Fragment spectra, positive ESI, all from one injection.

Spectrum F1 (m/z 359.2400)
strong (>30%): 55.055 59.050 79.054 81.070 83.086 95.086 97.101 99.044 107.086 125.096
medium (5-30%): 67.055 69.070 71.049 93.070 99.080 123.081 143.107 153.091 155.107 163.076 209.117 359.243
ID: Tentative composition C19H35O6+. tR 169 s.
Assigned peaks: 359.243 C19H35O6+ precursor | 163.076 C10H11O2+ | 155.107 C9H15O2+ | 153.091 C9H13O2+ | 143.107 C8H15O2+ | 107.086 C8H11+ | 99.080 C6H11O+ | 99.044 C5H7O2+ | 97.101 C7H13+ | 95.086 C7H11+ | 93.070 C7H9+ | 83.086 C6H11+ | 81.070 C6H9+ | 79.054 C6H7+ | 71.049 C4H7O+ | 69.070 C5H9+ | 67.055 C5H7+ | 59.050 C3H7O+ | 55.055 C4H7+

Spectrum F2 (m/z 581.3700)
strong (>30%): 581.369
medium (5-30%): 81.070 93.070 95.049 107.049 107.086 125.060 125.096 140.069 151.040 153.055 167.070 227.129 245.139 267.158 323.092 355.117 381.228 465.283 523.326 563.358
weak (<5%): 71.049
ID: Losses from the precursor: H2O to 563.358. By mass alone: 153.055 C8H9O3+, 125.060 C7H9O2+, 107.086 C8H11+, 107.049 C7H7O+, 93.070 C7H9+, 81.070 C6H9+, 71.049 C4H7O+. tR 170 s.

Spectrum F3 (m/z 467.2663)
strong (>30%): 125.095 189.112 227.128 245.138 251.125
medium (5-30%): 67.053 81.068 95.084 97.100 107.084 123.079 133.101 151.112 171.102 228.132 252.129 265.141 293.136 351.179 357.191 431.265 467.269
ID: By mass alone: 171.102 C9H15O3+, 133.101 C10H13+. tR 170 s.

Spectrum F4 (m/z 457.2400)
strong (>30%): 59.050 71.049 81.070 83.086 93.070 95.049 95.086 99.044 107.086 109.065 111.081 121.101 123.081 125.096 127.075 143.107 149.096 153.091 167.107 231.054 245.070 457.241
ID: Formula candidates: C18H37N2O11+ 0.21. By mass alone: 149.096 C10H13O+, 107.086 C8H11+, 95.086 C7H11+, 93.070 C7H9+, 83.086 C6H11+, 81.070 C6H9+, 71.049 C4H7O+, 59.050 C3H7O+. tR 170 s.

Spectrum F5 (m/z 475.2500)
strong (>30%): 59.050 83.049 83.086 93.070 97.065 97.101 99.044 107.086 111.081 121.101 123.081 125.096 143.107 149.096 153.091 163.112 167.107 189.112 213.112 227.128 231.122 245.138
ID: Formula candidates: C30H35O5+ 0.14. By mass alone: 149.096 C10H13O+, 107.086 C8H11+, 97.101 C7H13+, 93.070 C7H9+, 83.086 C6H11+, 83.049 C5H7O+, 59.050 C3H7O+. tR 170 s.

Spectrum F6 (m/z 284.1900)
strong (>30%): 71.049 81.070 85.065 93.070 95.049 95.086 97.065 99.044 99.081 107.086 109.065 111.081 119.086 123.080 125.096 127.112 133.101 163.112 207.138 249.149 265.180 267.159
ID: By mass alone: 133.101 C10H13+, 119.086 C9H11+, 107.086 C8H11+, 95.086 C7H11+, 93.070 C7H9+, 81.070 C6H9+, 71.049 C4H7O+. tR 171 s.

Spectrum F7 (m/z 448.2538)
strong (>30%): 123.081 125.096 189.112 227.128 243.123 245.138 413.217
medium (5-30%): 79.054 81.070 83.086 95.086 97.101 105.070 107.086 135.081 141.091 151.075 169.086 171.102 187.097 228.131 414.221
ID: Tentative composition C21H38NO9+. tR 171 s.
Assigned peaks: 413.217 C21H33O8+ (loss of H2O + NH3) | 245.138 C12H21O5+ | 243.123 C12H19O5+ | 227.128 C12H19O4+ | 189.112 C9H17O4+ | 187.097 C9H15O4+ | 171.102 C9H15O3+ | 169.086 C9H13O3+ | 151.075 C9H11O2+ | 141.091 C8H13O2+ | 135.081 C9H11O+ | 107.086 C8H11+ | 105.070 C8H9+ | 97.101 C7H13+ | 95.086 C7H11+ | 83.086 C6H11+ | 81.070 C6H9+ | 79.054 C6H7+

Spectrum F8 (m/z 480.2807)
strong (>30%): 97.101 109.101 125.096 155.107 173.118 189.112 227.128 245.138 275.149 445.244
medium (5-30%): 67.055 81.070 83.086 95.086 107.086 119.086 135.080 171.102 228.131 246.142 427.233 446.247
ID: Tentative composition C22H42NO10+. tR 171 s.
Assigned peaks: 445.244 C22H37O9+ (loss of H2O + NH3) | 427.233 C22H35O8+ (loss of 2 H2O + NH3) | 275.149 C13H23O6+ | 245.138 C12H21O5+ | 227.128 C12H19O4+ | 189.112 C9H17O4+ | 173.118 C9H17O3+ | 171.102 C9H15O3+ | 155.107 C9H15O2+ | 135.080 C9H11O+ | 119.086 C9H11+ | 109.101 C8H13+ | 107.086 C8H11+ | 97.101 C7H13+ | 95.086 C7H11+ | 83.086 C6H11+ | 81.070 C6H9+ | 67.055 C5H7+

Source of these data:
Organism or sample type: Homo sapiens
Instrument: Q Exactive
Extract: ethanol-water (9:1)
Method: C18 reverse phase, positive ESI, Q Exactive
Material: arm skin swab
Time: day 3
Tags: SEED, untargeted metabolomics, fecal
